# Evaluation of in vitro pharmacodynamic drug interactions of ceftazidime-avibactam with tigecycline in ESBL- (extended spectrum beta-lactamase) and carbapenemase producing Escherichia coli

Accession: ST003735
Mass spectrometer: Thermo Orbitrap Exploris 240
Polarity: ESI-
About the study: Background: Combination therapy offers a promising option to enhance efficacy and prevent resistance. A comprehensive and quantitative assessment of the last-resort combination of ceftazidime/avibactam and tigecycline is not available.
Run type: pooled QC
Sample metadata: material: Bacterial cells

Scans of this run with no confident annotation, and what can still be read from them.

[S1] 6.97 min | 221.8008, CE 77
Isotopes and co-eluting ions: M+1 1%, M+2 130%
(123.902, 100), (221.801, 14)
Likely inorganic or metal-containing ion.

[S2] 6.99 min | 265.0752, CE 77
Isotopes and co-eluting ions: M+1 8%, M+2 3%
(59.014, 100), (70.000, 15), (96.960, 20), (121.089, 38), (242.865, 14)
Ion C10H17O6S-, likely [M-H]- of C10H18O6S; structure open. This scan alone may not settle the call.
Peak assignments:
96.960 HO4S-
59.014 C2H3O2-

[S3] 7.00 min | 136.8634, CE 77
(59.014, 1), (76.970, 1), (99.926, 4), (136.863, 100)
Likely inorganic or metal-containing ion. This scan alone may not settle the call.

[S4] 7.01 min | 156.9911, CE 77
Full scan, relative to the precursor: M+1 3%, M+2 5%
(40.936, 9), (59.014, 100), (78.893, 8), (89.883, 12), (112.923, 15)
Losses from the precursor: H3PO4 to 59.014.

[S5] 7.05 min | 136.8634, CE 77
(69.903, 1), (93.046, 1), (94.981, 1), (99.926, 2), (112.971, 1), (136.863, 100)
Likely inorganic or metal-containing ion. This scan alone may not settle the call.

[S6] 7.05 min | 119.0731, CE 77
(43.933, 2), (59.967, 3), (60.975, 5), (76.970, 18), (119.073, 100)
Likely inorganic or metal-containing ion.

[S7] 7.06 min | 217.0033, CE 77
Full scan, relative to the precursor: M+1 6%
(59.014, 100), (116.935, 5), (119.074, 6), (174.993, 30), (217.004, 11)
Losses from the precursor: C2H2O to 174.993. Ranked ion formulas (unconfirmed): C4H11O6P2- (65% of fragment height).

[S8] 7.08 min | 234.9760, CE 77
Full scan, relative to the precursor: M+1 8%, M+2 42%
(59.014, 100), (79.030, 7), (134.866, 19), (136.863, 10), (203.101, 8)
Likely inorganic or metal-containing ion. This scan alone may not settle the call.
